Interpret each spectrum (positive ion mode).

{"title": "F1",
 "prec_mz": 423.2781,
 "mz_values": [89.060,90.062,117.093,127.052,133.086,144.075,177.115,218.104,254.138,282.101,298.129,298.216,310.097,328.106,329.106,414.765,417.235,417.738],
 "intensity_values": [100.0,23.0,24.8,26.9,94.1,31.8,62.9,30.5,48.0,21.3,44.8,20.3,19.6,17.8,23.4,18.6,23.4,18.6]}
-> Small ions: 144.075 C5H10N3O2+, 89.060 C4H9O2+. Often a marker: 89.060 (polyethylene glycol unit); isomers are possible. Elutes at 197 s.

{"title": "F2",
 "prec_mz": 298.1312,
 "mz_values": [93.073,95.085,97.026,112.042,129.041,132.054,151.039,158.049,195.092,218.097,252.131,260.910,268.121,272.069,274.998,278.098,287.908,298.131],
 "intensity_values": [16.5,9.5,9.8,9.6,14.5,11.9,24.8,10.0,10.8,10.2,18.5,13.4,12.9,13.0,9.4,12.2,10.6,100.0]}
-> Best ion formula, uncertain: C14H20NO6+. A better scan would help confirm this. Elutes at 200 s.

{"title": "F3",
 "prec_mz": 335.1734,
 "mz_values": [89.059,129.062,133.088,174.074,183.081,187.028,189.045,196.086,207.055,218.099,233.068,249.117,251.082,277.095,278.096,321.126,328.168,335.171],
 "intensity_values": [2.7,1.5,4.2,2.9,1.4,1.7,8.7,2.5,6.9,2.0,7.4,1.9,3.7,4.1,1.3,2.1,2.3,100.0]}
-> Small ions: 89.059 C4H9O2+. Often a marker: 89.059 (polyethylene glycol unit); isomers are possible. Elutes at 204 s.

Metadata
Organism or sample type: Homo sapiens
Mass spectrometer: maXis
Material: facial skin swab
Extract: ethanol-water 1:1
Clinical group: healthy
Method: C18 reverse phase, ESI positive, maXis
Title: Shiseido skin samples
Accession: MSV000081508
